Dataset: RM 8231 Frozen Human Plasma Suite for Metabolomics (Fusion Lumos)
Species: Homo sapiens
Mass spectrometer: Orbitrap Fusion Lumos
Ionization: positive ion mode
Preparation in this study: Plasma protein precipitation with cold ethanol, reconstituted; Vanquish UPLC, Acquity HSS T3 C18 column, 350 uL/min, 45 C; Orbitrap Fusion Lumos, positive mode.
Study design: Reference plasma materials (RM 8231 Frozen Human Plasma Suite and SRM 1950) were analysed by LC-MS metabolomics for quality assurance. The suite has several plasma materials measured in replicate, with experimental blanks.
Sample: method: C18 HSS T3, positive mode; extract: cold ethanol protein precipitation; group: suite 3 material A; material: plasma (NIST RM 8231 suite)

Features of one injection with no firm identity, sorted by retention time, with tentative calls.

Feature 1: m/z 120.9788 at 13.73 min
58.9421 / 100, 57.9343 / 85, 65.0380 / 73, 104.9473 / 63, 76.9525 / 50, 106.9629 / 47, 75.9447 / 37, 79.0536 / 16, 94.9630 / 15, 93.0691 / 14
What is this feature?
Reads as inorganic or metal-containing ion.

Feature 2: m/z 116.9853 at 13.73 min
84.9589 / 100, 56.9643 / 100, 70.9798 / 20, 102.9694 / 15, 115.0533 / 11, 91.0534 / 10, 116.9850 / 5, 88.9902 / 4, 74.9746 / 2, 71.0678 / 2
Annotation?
Reads as inorganic or metal-containing ion.

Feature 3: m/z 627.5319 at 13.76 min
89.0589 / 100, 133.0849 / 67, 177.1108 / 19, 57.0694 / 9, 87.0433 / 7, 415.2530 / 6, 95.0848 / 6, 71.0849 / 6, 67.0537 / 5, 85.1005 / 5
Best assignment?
Likely formula C41H72O5 ([M+H-H2O]+, ion C41H71O4+). Likely class: Glycerolipids. A better scan would help confirm this.
Annotated peaks: 95.0848: C7H11+; 87.0433: C4H7O2+; 85.1005: C6H13+; 71.0849: C5H11+; 67.0537: C5H7+; 57.0694: C4H9+
